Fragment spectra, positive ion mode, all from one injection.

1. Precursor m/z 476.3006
strong (>30%): 191.1067 [C12H15O2+]
medium (5-30%): 135.0805 [C9H11O+] 173.0962 [C12H13O+] 309.2060 [C18H29O4+] 192.1100
weak (<5%): 323.1640 161.0961 101.0598
Best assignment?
Likely CCCCOCCOCC(O)COc1ccc(C(C)(C)c2ccc(OCC3CO3)cc2)cc1 (C27H38O6, [M+NH4]+). (p = 0.78). It comes off at 6.7 min.
Chance of each structure for C27H38O6 [M+NH4]+: CCCCOCCOCC(O)COc1ccc(C(C)(C)c2ccc(OCC3CO3)cc2)cc1, p=0.78; something else, p=0.22

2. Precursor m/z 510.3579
strong (>30%): 377.3201 [C28H41+]
medium (5-30%): 159.1168 [C12H15+] 157.1012 [C12H13+] 378.3234 69.0700 [C5H9+] 171.1168 [C13H15+]
weak (<5%): 339.2892 253.1952 83.0856 149.1326 197.1327
What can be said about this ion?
Tentative composition C32H48NO4+. (p = 0.88). It comes off at 6.7 min.

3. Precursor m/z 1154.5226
strong (>30%): 155.0702 [C8H11O3+]
medium (5-30%): 241.1071 [C12H17O5+] 345.1542 [C16H25O8+] 259.1177 [C12H19O6+] 327.1435 [C16H23O7+] 173.0809 [C8H13O4+] 431.1912 [C20H31O10+] 87.0441 [C4H7O2+]
weak (<5%): 156.0736 517.2280 413.1802
Best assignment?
Ion C52H84NO27+, likely [M+NH4]+ of C52H80O27; structure open. (p = 0.88). It comes off at 6.7 min.
Chance of each structure for C52H80O27 [M+NH4]+: CC(O)CC(=O)OC(C)CC(=O)OC(C)CC(=O)OC(C)CC(=O)OC(C)CC(=O)OC(C)CC(=O)OC(C)CC(=O)OC(C)CC(=O)OC(C)CC(=O)OC(C)CC(=O)OC(C)CC(=O)OC(C)CC(=O)OC(C)CC(=O)O (in silico), p=0.19; something else, p=0.81

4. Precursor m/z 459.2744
strong (>30%): 191.1067 [C12H15O2+]
medium (5-30%): 135.0805 [C9H11O+] 173.0962 [C12H13O+] 192.1101
weak (<5%): 309.2060 [C18H29O4+] 323.1642 235.1326 161.0961 107.0491 101.0598
Which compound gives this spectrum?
Likely CCCCOCCOCC(O)COc1ccc(C(C)(C)c2ccc(OCC3CO3)cc2)cc1 (C27H38O6, [M+H]+). (p = 0.71). It comes off at 6.7 min.
Chance of each structure for C27H38O6 [M+H]+: CCCCOCCOCC(O)COc1ccc(C(C)(C)c2ccc(OCC3CO3)cc2)cc1, p=0.71; something else, p=0.29

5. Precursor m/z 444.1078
strong (>30%): 426.0970 [C25H16NO6+ loss of H2O] 444.1074 [C25H18NO7+ precursor]
medium (5-30%): 427.1006
weak (<5%): 398.1020 383.0770 411.0735 315.0889 382.1078
Best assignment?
Ion C25H18NO7+, likely [M+H]+ of C25H17NO7; structure open. (p = 0.74). It comes off at 6.7 min.
Chance of each structure for C25H17NO7 [M+H]+: COc1ccc2c3c(n(-c4ccc(O)c(C(=O)O)c4)c(=O)c2c1OC)-c1ccccc1C3=O, p=0.35; something else, p=0.65

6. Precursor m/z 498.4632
strong (>30%): 498.4625 [C29H60N3O3+ precursor] 156.1383 [C9H18NO+]
medium (5-30%): 356.0602 357.0670 236.1493 457.1177 326.3051 [C20H40NO2+]
weak (<5%): 157.1418 413.0933 99.0804 480.3677 358.0711 481.4379 293.2107 480.4518 458.1202
Best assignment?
Tentative composition C29H60N3O3+. (p = 0.51). It comes off at 6.8 min.

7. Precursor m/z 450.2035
strong (>30%): 119.0856 [C9H11+]
medium (5-30%): 135.0805 [C9H11O+] 164.1070 [C10H14NO+] 433.1777 [C25H30KO4+ loss of NH3] 120.0889
weak (<5%): 107.0855
Identity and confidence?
Tentative composition C25H33KNO4+. This ion alone may not settle the call. (p = 0.50). It comes off at 6.8 min.

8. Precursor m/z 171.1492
strong (>30%): 171.1493 [C9H19N2O+ precursor] 89.0710 [C3H9N2O+ loss of C6H10]
medium (5-30%): 72.0445 [C3H6NO+ loss of C6H13N] 83.0855 [C6H11+ loss of C3H8N2O] 55.0546 [C4H7+]
weak (<5%): 97.1012 [C7H13+ loss of C2H6N2O] 130.0500 107.0857 [C8H11+ loss of CH8N2O] 125.0961 [C8H13O+ loss of CH6N2] 129.0700 153.0912 109.1012 [C8H13+ loss of CH6N2O] 143.0857 148.9770 67.0544 69.0700 125.0598 84.0444 81.0699 153.0549 111.0441 111.0805 93.0700 90.0744 126.0918
Best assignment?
Tentatively 3-Cyclohexyl-1,1-dimethylurea, CN(C)C(=O)NC1CCCCC1 (C9H18N2O, [M+H]+). (p = 0.63). It comes off at 6.8 min.
Chance of each structure for C9H18N2O [M+H]+: 3-Cyclohexyl-1,1-dimethylurea, CN(C)C(=O)NC1CCCCC1, p=0.63; something else, p=0.37

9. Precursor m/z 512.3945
strong (>30%): 312.2896 [C19H38NO2+] 512.3948 [C29H54NO6+ precursor] 255.2319 [C16H31O2+] 123.1168 [C9H15+]
medium (5-30%): 102.0914 [C5H12NO+] 81.0699 [C6H9+] 313.2933 340.2926 378.3235
weak (<5%): 164.1070 [C10H14NO+] 338.3050 [C21H40NO2+] 84.0808 [C5H10N+] 62.0603 256.2351 95.0856 272.2584 89.0597 339.2866 57.0702 67.0544 379.3276
Best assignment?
Ion C29H54NO6+, likely [M+H]+ of C29H53NO6; structure open. (p = 0.75). It comes off at 6.8 min.
Chance of each structure for C29H53NO6 [M+H]+: CCCCCCCCCCCCCC(=O)OCCN1C(C)(C)CC(OC(=O)CCC(=O)O)CC1(C)C (in silico), p=0.17; something else, p=0.83

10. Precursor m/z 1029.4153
strong (>30%): 1029.4149 [C46H70NaO24+ precursor] 281.0996 [C12H18NaO6+] 367.1361 [C16H24NaO8+] 195.0629 [C8H12NaO4+] 453.1730 [C20H30NaO10+]
medium (5-30%): 539.2103 625.2456 [C28H42NaO14+] 711.2825 [C32H48NaO16+] 341.1207 [C14H22NaO8+] 513.1943 [C22H34NaO12+] 255.0841 [C10H16NaO6+] 599.2305 [C26H40NaO14+] 427.1572 [C18H28NaO10+] 797.3190 [C36H54NaO18+] 685.2667 [C30H46NaO16+]
weak (<5%): 282.1031 368.1396 883.3552 [C40H60NaO20+] 771.3033 [C34H52NaO18+] 454.1760 540.2140 857.3389 943.3753 626.2483 969.3914 712.2849 196.0662
Annotation?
Ion C46H70NaO24+, likely [M+Na]+ of C46H70O24; structure open. (p = 0.90). It comes off at 6.8 min.
Chance of each structure for C46H70O24 [M+Na]+: CC(=O)OC(C)CC(=O)OC(C)CC(=O)OC(C)CC(=O)OC(C)CC(=O)OC(C)CC(=O)OC(C)CC(=O)OC(C)CC(=O)OC(C)CC(=O)OC(C)CC(=O)OC(C)CC(=O)OC(C)CC(=O)O (in silico), p=0.22; something else, p=0.78

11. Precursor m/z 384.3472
strong (>30%): 60.0447 [C2H6NO+] 384.3470 [C23H46NO3+ precursor] 130.1228 [C7H16NO+] 298.2741 [C18H36NO2+ loss of C5H10O] 280.2637 [C18H34NO+]
medium (5-30%): 95.0856 [C7H11+] 81.0700 [C6H9+] 74.0601 [C3H8NO+] 123.1169 [C9H15+] 120.0576 [C8H8O+•] 109.1013 [C8H13+] 69.0700 [C5H9+] 121.1013 [C9H13+] 67.0544 [C5H7+] 107.0856 [C8H11+] 83.0856 [C6H11+] 97.1013 [C7H13+] 135.1169 [C10H15+] 141.0912 [C8H13O2+] 299.2776
weak (<5%): 93.0700 [C7H9+] 281.2674 368.3519 119.0856 [C9H11+] 57.0702 [C4H9+] 224.1645 262.2535 55.0546
What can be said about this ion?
A weak lead: Cer 23:1;O2, C23H45NO3, [M+H]+. (p = 0.53). It comes off at 6.8 min.

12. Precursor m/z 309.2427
strong (>30%): 167.1432 [C11H19O+] 137.0599 [C8H9O2+] 109.0649 [C7H9O+] 277.2163 [C18H29O2+ loss of CH4O] 83.0856 [C6H11+] 309.2429 [C19H33O3+ precursor] 62.0603
medium (5-30%): 81.0700 [C6H9+] 69.0700 [C5H9+] 97.1013 [C7H13+] 55.0182 [C3H3O+] 165.0912 [C10H13O2+] 95.0856 [C7H11+] 93.0700 [C7H9+] 67.0544 [C5H7+] 149.1326 [C11H17+] 55.0546 [C4H7+] 107.0856 [C8H11+] 95.0492 [C6H7O+] 121.1013 [C9H13+] 57.0702 [C4H9+] 135.0806 [C9H11O+] 241.1950 [C18H25+ loss of CH8O3] 97.0649 [C6H9O+] 119.0856 [C9H11+] 109.1014 [C8H13+] 133.1013 [C10H13+] 259.2058 [C18H27O+ loss of CH6O2]
What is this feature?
Ion C19H33O3+, likely [M+H]+ of C19H32O3; structure open. (p = 0.82). It comes off at 6.8 min.

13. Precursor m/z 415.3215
strong (>30%): 271.2058 [C19H27O+] 253.1952 [C19H25+] 415.3209 [C27H43O3+ precursor] 273.2214 [C19H29O+] 398.2698 200.0919
medium (5-30%): 272.2091 161.1325 [C12H17+] 69.0700 [C5H9+] 157.1013 [C12H13+] 159.1168 [C12H15+] 147.1168 [C11H15+] 121.1012 [C9H13+] 255.2107 [C19H27+] 119.0857 [C9H11+] 107.0856 [C8H11+] 109.1012 [C8H13+] 145.1013 [C11H13+] 254.1985 380.2594 95.0856 [C7H11+] 156.1019 81.0700 [C6H9+] 133.1013 [C10H13+] 214.1075 168.1019 173.1327 [C13H17+] 171.1168 [C13H15+]
Identity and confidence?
Tentatively diosgenin, CC1CCC2(OC1)OC1CC3C4CC=C5CC(O)CCC5(C)C4CCC3(C)C1C2C (C27H42O3, [M+H]+). (p = 0.52). It comes off at 6.8 min.
Chance of each structure for C27H42O3 [M+H]+: diosgenin, CC1CCC2(OC1)OC1CC3C4CC=C5CC(O)CCC5(C)C4CCC3(C)C1C2C, p=0.52; CC1CCC2(OC1)OC1CC3C4CC(O)C5CC=CCC5(C)C4CCC3(C)C1C2C, p=0.05; Pseudodiosgenin, CC1=C(CCC(C)CO)OC2CC3C4CC=C5CC(O)CCC5(C)C4CCC3(C)C12, p=0.04; something else, p=0.39

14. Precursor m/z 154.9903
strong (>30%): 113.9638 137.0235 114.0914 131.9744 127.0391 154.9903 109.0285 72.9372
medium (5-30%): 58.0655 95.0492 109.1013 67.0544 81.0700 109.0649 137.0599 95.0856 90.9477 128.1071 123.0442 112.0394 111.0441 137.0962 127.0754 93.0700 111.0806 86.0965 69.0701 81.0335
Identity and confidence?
Probably not a sample metabolite as such: iron adduct ion, FeC4H7N2O+. (p = 0.93). It comes off at 6.8 min.

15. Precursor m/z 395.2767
strong (>30%): 395.2773 [C21H40NaO5+ precursor]
medium (5-30%): 182.1178 117.0547 [C5H9O3+] 354.0629 261.2213 [C18H29O+] 95.0855 [C7H11+] 81.0700 [C6H9+]
weak (<5%): 69.0700 [C5H9+] 355.0699 213.1640 [C16H21+] 135.1170 [C10H15+] 121.1013 [C9H13+] 107.0856 [C8H11+] 93.0700 [C7H9+] 149.1328 [C11H17+] 243.2108 [C18H27+] 109.1013 [C8H13+] 225.1644 67.0544 [C5H7+] 183.1203 335.2591 [C21H35O3+ loss of H5NaO2] 145.1012 [C11H13+] 163.1483 [C12H19+] 123.1167 [C9H15+] 83.0858 [C6H11+] 79.0543 [C6H7+] 159.1167 [C12H15+] 57.0339 [C3H5O+]
Identity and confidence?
Tentative composition C21H40NaO5+. This scan alone may not settle the call. (p = 0.76). It comes off at 6.8 min.

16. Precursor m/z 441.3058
strong (>30%): 441.3082 [C22H41N4O5+ precursor] 167.0792
medium (5-30%): 69.0700 [C5H9+] 81.0700 [C6H9+] 423.2890 95.0855 [C7H11+] 275.1641 107.0856 [C8H11+] 201.1641 [C15H21+] 121.1012 [C9H13+] 83.0856 [C6H11+]
weak (<5%): 123.1168 [C9H15+] 109.1012 [C8H13+] 173.0963 [C12H13O+] 147.1168 [C11H15+] 119.0855 [C9H11+] 231.1384 [C15H19O2+] 93.0700 [C7H9+] 189.0913 [C12H13O2+] 133.1012 [C10H13+] 163.1484 [C12H19+] 135.1169 [C10H15+] 67.0544 [C5H7+] 161.1326 [C12H17+] 105.0701 400.2480 168.0829 145.1013
What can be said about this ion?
Tentative composition C22H41N4O5+. The call may need more than this one scan. (p = 0.58). It comes off at 6.8 min.

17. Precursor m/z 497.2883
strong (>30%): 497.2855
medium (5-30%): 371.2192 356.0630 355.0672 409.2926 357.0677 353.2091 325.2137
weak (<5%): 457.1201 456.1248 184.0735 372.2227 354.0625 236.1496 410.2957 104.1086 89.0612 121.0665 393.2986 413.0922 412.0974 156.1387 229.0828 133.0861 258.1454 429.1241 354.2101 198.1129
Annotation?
Tentative composition C28H42NaO6+. This scan alone may not settle the call. It comes off at 6.8 min.

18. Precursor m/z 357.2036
strong (>30%): 357.2037 [C20H30NaO4+ precursor]
medium (5-30%): 317.2088 214.1075 325.1776 [C19H26NaO3+ loss of CH4O] 340.2270
weak (<5%): 315.1931 [C18H28NaO3+ loss of C2H2O] 273.2219 [C19H29O+ loss of CHNaO3] 95.0856 [C7H11+] 170.1178 161.1324 [C12H17+] 81.0700 [C6H9+] 69.0699 [C5H9+] 83.0856 [C6H11+] 109.1013 [C8H13+] 121.1013 [C9H13+] 57.0703 [C4H9+] 145.1013 [C11H13+] 135.1169 [C10H15+] 107.0858 [C8H11+] 326.1819 97.1012 [C7H13+] 147.1169 [C11H15+] 93.0700 [C7H9+] 67.0543 [C5H7+] 71.0856 [C5H11+] 316.1963 163.1485 315.2318
Which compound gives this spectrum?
Ion C20H30NaO4+, likely [M+Na]+ of C20H30O4; structure open. (p = 0.89). It comes off at 6.8 min.

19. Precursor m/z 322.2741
strong (>30%): 62.0603 [C2H8NO+]
medium (5-30%): 322.2751 [C20H36NO2+ precursor] 81.0699 [C6H9+] 95.0856 [C7H11+] 137.0598 [C8H9O2+] 121.1012 [C9H13+] 67.0544 [C5H7+] 93.0699 [C7H9+] 109.0649 [C7H9O+] 109.1013 [C8H13+] 79.0543 [C6H7+] 107.0856 [C8H11+] 69.0699 [C5H9+] 135.1169 [C10H15+] 165.1275 [C11H17O+]
weak (<5%): 83.0856 [C6H11+] 179.1433 [C12H19O+] 261.2214 [C18H29O+ loss of C2H7NO] 147.1169 [C11H15+] 123.1169 [C9H15+] 105.0700 89.0597 133.1013 119.0855 71.0855 304.2642 151.0966 57.0701
Which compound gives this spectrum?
A weak lead: NAE 18:3, C20H35NO2, [M+H]+. (p = 0.95). It comes off at 6.9 min.

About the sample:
MS platform: Q Exactive
This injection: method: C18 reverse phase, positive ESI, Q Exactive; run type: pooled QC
Data set: Chemical and Genetic Fungal Diversity
